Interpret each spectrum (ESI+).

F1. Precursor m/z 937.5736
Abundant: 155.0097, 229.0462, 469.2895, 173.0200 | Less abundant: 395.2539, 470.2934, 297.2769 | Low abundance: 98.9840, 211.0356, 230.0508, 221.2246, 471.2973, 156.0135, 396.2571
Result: Tentative composition C44H91O16P2+. Retention 7.0 min.
Assigned peaks: 98.9840 = H4O4P+; 155.0097 = C3H8O5P+; 173.0200 = C3H10O6P+; 211.0356 = C6H12O6P+; 229.0462 = C6H14O7P+; 297.2769 = C19H37O2+; 395.2539 = C19H40O6P+

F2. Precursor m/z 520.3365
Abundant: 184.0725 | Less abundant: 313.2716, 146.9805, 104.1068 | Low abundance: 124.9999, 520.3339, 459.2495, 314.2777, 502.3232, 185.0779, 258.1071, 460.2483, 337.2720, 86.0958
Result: A weak lead: LPC 18:2, C26H50NO7P, [M+H]+. Retention 6.4 min.
Assigned peaks: 104.1068 = C5H14NO+; 124.9999 = C2H6O4P+; 184.0725 = C5H15NO4P+; 313.2716 = C19H37O3+; 520.3339 = C26H51NO7P+ (precursor)

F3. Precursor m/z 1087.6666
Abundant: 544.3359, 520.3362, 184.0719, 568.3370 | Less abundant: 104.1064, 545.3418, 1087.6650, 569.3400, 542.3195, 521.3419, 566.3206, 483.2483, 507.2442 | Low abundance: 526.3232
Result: Ion formula C56H101N2O14P2+; adduct and structure open. Another ion of the same compound would help confirm this. Much of the strong signal is not assigned to this ion. Retention 6.3 min.

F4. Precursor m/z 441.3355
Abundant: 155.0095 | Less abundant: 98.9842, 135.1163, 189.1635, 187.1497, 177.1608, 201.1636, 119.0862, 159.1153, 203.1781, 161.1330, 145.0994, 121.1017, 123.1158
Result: Ion formula C29H45O3+; adduct and structure open. This scan alone may not settle the call. Much of the strong signal is not assigned to this ion. Retention 6.3 min.

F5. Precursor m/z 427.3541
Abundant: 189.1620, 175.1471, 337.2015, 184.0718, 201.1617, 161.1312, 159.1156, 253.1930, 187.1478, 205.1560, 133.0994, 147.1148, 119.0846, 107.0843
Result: No formula scored well. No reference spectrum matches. Retention 6.7 min.

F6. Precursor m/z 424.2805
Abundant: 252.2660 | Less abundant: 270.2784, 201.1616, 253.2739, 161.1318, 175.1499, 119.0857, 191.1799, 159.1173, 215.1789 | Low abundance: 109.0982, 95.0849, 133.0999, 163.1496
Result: Tentative composition C20H43NO6P+. Retention 6.3 min.
Assigned peaks: 95.0849 = C7H11+; 119.0857 = C9H11+; 133.0999 = C10H13+; 159.1173 = C12H15+; 161.1318 = C12H17+; 191.1799 = C14H23+; 215.1789 = C16H23+; 252.2660 = C17H34N+; 270.2784 = C17H36NO+

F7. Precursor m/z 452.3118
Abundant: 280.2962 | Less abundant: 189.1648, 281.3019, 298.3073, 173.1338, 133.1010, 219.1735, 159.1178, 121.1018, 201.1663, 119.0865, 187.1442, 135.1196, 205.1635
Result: By mass alone: 133.1010 C10H13+, 121.1018 C9H13+, 119.0865 C9H11+. No formula scored well. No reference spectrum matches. Retention 6.9 min.

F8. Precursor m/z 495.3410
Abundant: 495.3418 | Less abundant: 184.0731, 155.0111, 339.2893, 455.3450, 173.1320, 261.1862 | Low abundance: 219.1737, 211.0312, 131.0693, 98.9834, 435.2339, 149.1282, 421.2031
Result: By mass alone: 173.1320 C13H17+. No formula scored well. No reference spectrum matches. Retention 6.9 min.

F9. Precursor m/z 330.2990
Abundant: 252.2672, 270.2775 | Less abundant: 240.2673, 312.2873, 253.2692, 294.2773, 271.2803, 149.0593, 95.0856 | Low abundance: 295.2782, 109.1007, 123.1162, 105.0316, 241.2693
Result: Likely the lipid Cer 19:0;O2 (C19H39NO3, [M+H]+). Retention 6.9 min.
Assigned peaks: 95.0856 = C7H11+; 109.1007 = C8H13+; 123.1162 = C9H15+; 240.2673 = C16H34N+ (loss of C3H6O3); 252.2672 = C17H34N+ (loss of C2H6O3); 270.2775 = C17H36NO+ (loss of C2H4O2); 294.2773 = C19H36NO+ (loss of 2 H2O); 312.2873 = C19H38NO2+ (loss of H2O)

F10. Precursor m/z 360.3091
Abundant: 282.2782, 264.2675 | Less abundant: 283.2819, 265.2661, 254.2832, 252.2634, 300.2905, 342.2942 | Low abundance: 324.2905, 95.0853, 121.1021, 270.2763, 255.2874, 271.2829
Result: A weak lead: Cer 20:0;O3, C20H41NO4, [M+H]+. Retention 6.6 min.
Assigned peaks: 95.0853 = C7H11+; 121.1021 = C9H13+; 254.2832 = C17H36N+; 264.2675 = C18H34N+ (loss of C2H8O4); 282.2782 = C18H36NO+ (loss of C2H6O3); 300.2905 = C18H38NO2+ (loss of C2H4O2); 324.2905 = C20H38NO2+ (loss of 2 H2O)

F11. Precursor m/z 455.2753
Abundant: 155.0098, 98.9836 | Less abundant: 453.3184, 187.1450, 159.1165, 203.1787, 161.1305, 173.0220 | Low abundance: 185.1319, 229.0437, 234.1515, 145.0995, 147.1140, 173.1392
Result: By mass alone: 159.1165 C12H15+. No formula scored well. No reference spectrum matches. Retention 6.7 min.

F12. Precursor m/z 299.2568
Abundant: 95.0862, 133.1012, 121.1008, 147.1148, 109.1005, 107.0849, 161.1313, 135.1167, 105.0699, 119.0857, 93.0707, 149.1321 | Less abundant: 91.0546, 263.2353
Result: A weak lead: FA 18:1;O, C18H34O3, [M+H]+. Retention 6.6 min.
Assigned peaks: 91.0546 = C7H7+; 93.0707 = C7H9+; 95.0862 = C7H11+; 105.0699 = C8H9+; 107.0849 = C8H11+; 109.1005 = C8H13+; 119.0857 = C9H11+; 121.1008 = C9H13+; 133.1012 = C10H13+; 135.1167 = C10H15+; 149.1321 = C11H17+; 161.1313 = C12H17+; 263.2353 = C18H31O+ (loss of 2 H2O)

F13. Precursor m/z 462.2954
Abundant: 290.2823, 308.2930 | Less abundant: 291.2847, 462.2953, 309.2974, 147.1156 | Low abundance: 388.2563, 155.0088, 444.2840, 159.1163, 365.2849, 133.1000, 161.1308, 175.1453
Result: Likely the lipid LPE O-18:3 (C23H44NO6P, [M+H]+). Retention 6.4 min.
Assigned peaks: 133.1000 = C10H13+; 147.1156 = C11H15+; 155.0088 = C3H8O5P+; 159.1163 = C12H15+; 161.1308 = C12H17+; 290.2823 = C20H36N+; 308.2930 = C20H38NO+; 444.2840 = C23H43NO5P+ (loss of H2O); 462.2953 = C23H45NO6P+ (precursor)

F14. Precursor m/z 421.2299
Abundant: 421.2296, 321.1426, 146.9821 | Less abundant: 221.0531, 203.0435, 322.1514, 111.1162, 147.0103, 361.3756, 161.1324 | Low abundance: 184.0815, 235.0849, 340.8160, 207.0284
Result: Likely Tri(butoxyethyl)phosphate, CCCCOCCOP(=O)(OCCOCCCC)OCCOCCCC (C18H39O7P, [M+Na]+). Class: Organic phosphoric acids and derivatives. Retention 6.7 min.
Assigned peaks: 111.1162 = C8H15+; 146.9821 = C2H5NaO4P+; 161.1324 = C12H17+; 203.0435 = C6H13NaO4P+; 221.0531 = C6H15NaO5P+; 321.1426 = C12H27NaO6P+; 421.2296 = C18H39NaO7P+ (precursor)
Candidates for C18H39O7P [M+Na]+, with the chance of each: Tri(butoxyethyl)phosphate, CCCCOCCOP(=O)(OCCOCCCC)OCCOCCCC, p=0.77; tris[2-(2-methylpropoxy)ethyl] phosphate, CC(C)COCCOP(=O)(OCCOCC(C)C)OCCOCC(C)C, p=0.07; not listed, p=0.16

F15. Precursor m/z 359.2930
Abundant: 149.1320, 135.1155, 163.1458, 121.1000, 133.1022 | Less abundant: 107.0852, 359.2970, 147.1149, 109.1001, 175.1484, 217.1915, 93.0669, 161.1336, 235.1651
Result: Tentatively Lithocholic acid, CC(CCC(=O)O)C1CCC2C3CCC4CC(O)CCC4(C)C3CCC12C or a related isomer (C24H40O3, [M+H-H2O]+). Class: Steroids and steroid derivatives. Retention 6.9 min.
Assigned peaks: 107.0852 = C8H11+; 109.1001 = C8H13+; 121.1000 = C9H13+; 133.1022 = C10H13+; 135.1155 = C10H15+; 149.1320 = C11H17+; 175.1484 = C13H19+; 359.2970 = C24H39O2+ (precursor)
Candidates for C24H40O3 [M+H-H2O]+, with the chance of each: Lithocholic acid, CC(CCC(=O)O)C1CCC2C3CCC4CC(O)CCC4(C)C3CCC12C, p=0.46; CC(CCC(=O)O)C1CCC2C3CCC4CCCC(O)C4(C)C3CCC12C, p=0.04; CC(CCC1CCC2C3CCC4CC(O)CCC4(C)C3CCC12C)C(=O)O, p=0.03; not listed, p=0.47

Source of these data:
Source: Mus musculus
Instrument: impact
Sample: material: caecum tissue; method: C18 RP-UHPLC, Bruker Maxis Impact, positive ESI; extract: methanol-water (1:1); health: healthy
Project: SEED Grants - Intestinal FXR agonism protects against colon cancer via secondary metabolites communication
